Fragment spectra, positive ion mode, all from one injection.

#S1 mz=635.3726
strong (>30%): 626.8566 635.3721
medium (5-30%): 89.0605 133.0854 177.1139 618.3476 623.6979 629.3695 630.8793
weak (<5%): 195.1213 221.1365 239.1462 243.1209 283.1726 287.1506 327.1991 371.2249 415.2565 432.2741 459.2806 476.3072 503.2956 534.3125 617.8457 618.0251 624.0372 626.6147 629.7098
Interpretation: Neutral losses: NH3 to 618.3476. Small ions: 89.0605 C4H9O2+. Formula: undetermined. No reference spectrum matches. It comes off at 19 s.

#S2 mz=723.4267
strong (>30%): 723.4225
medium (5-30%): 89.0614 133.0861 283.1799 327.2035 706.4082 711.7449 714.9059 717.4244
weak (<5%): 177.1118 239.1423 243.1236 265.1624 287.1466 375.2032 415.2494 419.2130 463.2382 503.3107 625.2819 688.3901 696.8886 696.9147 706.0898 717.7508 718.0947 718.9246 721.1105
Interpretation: Neutral losses: NH3 to 706.4082, H2O + NH3 to 688.3901. Formula: undetermined. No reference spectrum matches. It comes off at 20 s.

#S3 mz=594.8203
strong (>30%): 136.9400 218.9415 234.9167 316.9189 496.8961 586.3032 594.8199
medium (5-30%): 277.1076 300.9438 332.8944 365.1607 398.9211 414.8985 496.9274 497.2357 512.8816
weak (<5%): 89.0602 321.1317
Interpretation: Likely inorganic or metal-containing ion. It comes off at 21 s.

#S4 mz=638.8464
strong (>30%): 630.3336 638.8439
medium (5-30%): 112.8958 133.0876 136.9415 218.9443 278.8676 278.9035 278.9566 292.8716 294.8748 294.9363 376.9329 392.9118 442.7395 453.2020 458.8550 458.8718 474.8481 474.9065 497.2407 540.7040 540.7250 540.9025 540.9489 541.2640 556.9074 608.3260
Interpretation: Likely inorganic or metal-containing ion. A better scan would help confirm this. It comes off at 22 s.

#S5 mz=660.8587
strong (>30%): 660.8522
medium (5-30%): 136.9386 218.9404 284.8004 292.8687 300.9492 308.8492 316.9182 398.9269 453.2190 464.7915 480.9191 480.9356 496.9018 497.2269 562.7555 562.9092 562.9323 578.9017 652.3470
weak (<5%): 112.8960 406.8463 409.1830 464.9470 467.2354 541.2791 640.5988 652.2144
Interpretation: Likely inorganic or metal-containing ion. A better scan would help confirm this. It comes off at 23 s.

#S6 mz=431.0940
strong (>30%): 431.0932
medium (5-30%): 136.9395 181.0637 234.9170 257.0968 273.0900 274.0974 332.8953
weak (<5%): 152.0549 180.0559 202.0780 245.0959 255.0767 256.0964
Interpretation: Tentatively O=C1C=CC(=C(c2ccc(O)cc2)c2ccccc2S(=O)(=O)Oc2ccccc2)C=C1 (C25H18O5S, [M+H]+). A better scan would help confirm this. It comes off at 24 s.
Annotated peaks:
- 181.0637 = C13H9O+
- 245.0959 = C18H13O+ loss of C7H6O4S
- 257.0968 = C19H13O+ loss of C6H6O4S
- 273.0900 = C19H13O2+ loss of C6H6O3S
- 431.0932 = C25H19O5S+ precursor
Possible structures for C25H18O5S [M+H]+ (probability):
- O=C1C=CC(=C(c2ccc(O)cc2)c2ccccc2S(=O)(=O)Oc2ccccc2)C=C1 56%
- other 44%

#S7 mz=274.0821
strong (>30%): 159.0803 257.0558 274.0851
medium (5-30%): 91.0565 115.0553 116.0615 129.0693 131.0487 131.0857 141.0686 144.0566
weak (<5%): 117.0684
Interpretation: Ion formula probably C11H17NO5P+. It comes off at 27 s.
Annotated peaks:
- 115.0553 = C9H7+ loss of C2H10NO5P
- 129.0693 = C10H9+ loss of CH8NO5P
- 131.0487 = C9H7O+ loss of C2H10NO4P
- 131.0857 = C10H11+ loss of CH6NO5P
- 257.0558 = C11H14O5P+ loss of NH3
- 274.0851 = C11H17NO5P+ precursor

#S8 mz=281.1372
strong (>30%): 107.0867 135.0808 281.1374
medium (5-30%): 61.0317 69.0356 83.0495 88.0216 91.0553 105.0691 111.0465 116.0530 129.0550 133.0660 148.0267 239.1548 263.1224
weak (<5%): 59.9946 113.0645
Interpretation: Composition C15H21O5+; not identified further. A better scan would help confirm this. It comes off at 39 s.
Annotated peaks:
- 83.0495 = C5H7O+ loss of C10H14O4
- 91.0553 = C7H7+ loss of C8H14O5
- 105.0691 = C8H9+ loss of C7H12O5
- 107.0867 = C8H11+ loss of C7H10O5
- 129.0550 = C6H9O3+ loss of C9H12O2
- 133.0660 = C9H9O+ loss of C6H12O4
- 135.0808 = C9H11O+ loss of C6H10O4
- 281.1374 = C15H21O5+ precursor

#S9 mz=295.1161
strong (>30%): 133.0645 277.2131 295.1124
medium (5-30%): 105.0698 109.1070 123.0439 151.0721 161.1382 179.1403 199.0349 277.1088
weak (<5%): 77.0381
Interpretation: Composition C15H19O6+; not identified further. A better scan would help confirm this. It comes off at 39 s.
Annotated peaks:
- 77.0381 = C6H5+
- 105.0698 = C8H9+ loss of C7H10O6
- 123.0439 = C7H7O2+ loss of C8H12O4
- 133.0645 = C9H9O+ loss of C6H10O5
- 277.1088 = C15H17O5+ loss of H2O

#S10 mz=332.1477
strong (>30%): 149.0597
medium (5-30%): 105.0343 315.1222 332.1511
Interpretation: Likely Diethylene glycol dibenzoate, O=C(OCCOCCOC(=O)c1ccccc1)c1ccccc1 (C18H18O5, [M+NH4]+). It comes off at 40 s.
Annotated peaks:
- 105.0343 = C7H5O+ benzoyl
- 149.0597 = C9H9O2+ (*CCOC(=O)c1ccccc1)
- 315.1222 = C18H19O5+ loss of NH3
- 332.1511 = C18H22NO5+ precursor
Possible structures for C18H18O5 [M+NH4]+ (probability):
- Diethylene glycol dibenzoate, O=C(OCCOCCOC(=O)c1ccccc1)c1ccccc1 87%
- other 13%

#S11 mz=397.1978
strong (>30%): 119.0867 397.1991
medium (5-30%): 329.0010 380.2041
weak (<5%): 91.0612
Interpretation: Composition C24H29O5+; not identified further. A better scan would help confirm this. It comes off at 40 s.
Annotated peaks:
- 119.0867 = C9H11+
- 397.1991 = C24H29O5+ precursor

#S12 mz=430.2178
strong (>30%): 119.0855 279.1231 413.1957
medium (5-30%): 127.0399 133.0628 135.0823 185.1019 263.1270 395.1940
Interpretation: Ion C24H32NO6+, likely [M+NH4]+ of C24H28O6; structure open. A better scan would help confirm this. It comes off at 40 s.
Annotated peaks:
- 119.0855 = C9H11+
- 127.0399 = C6H7O3+
- 263.1270 = C15H19O4+ loss of C9H13NO2
- 279.1231 = C15H19O5+ loss of C9H13NO
- 413.1957 = C24H29O6+ loss of NH3

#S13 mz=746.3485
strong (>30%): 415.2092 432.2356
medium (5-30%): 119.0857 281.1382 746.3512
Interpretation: Small ions: 119.0857 C9H11+. Candidate ion formulas, none certain: C42H52NO11+, score 0.14. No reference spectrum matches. It comes off at 41 s.

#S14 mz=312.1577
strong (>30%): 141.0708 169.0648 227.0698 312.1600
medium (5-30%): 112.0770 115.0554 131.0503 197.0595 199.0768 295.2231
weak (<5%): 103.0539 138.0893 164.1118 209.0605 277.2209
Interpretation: Likely Piperettine, O=C(C=CC=CC=Cc1ccc2c(c1)OCO2)N1CCCCC1 (C19H21NO3, [M+H]+). It comes off at 44 s.
Annotated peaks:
- 103.0539 = C8H7+
- 112.0770 = C6H10NO+ (*C(=O)N1CCCCC1)
- 115.0554 = C9H7+ loss of C10H15NO3
- 131.0503 = C9H7O+ loss of C10H15NO2
- 141.0708 = C11H9+ loss of C8H13NO3
- 169.0648 = C12H9O+ loss of C7H13NO2
- 197.0595 = C13H9O2+ loss of C6H13NO
- 199.0768 = C13H11O2+ (*C=CC=CC=Cc1ccc2c(c1)OCO2)
- 209.0605 = C14H9O2+ loss of C5H13NO
- 227.0698 = C14H11O3+ (*C(=O)C=CC=CC=Cc1ccc2c(c1)OCO2)
- 312.1600 = C19H22NO3+ precursor
Possible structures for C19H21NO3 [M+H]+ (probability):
- Piperettine, O=C(C=CC=CC=Cc1ccc2c(c1)OCO2)N1CCCCC1 71%
- other 29%

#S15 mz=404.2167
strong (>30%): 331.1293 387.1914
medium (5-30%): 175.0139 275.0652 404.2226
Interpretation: Likely metal adduct ion. It comes off at 44 s.

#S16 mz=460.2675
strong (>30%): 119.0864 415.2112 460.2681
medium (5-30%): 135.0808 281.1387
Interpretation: Ion formula probably C26H38NO6+. It comes off at 45 s.
Annotated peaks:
- 119.0864 = C9H11+
- 135.0808 = C9H11O+
- 281.1387 = C15H21O5+ loss of C11H17NO
- 415.2112 = C24H31O6+ loss of C2H7N
- 460.2681 = C26H38NO6+ precursor

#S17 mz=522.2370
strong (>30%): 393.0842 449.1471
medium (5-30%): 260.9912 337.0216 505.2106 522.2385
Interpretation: Candidate ion formulas, none certain: C23H40NO10S+, score 0.12. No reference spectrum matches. It comes off at 50 s.

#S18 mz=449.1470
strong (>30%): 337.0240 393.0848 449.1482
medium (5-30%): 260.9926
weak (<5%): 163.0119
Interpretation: Neutral losses: C4H8 to 393.0848. Candidate ion formulas, none certain: C20H25N4O6S+, score 0.25. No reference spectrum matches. It comes off at 52 s.

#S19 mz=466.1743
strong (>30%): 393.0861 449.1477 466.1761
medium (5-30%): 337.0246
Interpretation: Neutral losses: NH3 to 449.1477. Candidate ion formulas, none certain: C28H24N3O4+, score 0.50. The first would be C28H23N3O4 as [M+H]+. Under C28H24N3O4+: fragments: 449.1477 C28H21N2O4+, 393.0861 C24H13N2O4+. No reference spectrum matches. It comes off at 52 s.

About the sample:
Source: Homo sapiens
This injection: method: positive ion mode; dose: 1 uM; time: 7 days; material: white adipose tissue
Title: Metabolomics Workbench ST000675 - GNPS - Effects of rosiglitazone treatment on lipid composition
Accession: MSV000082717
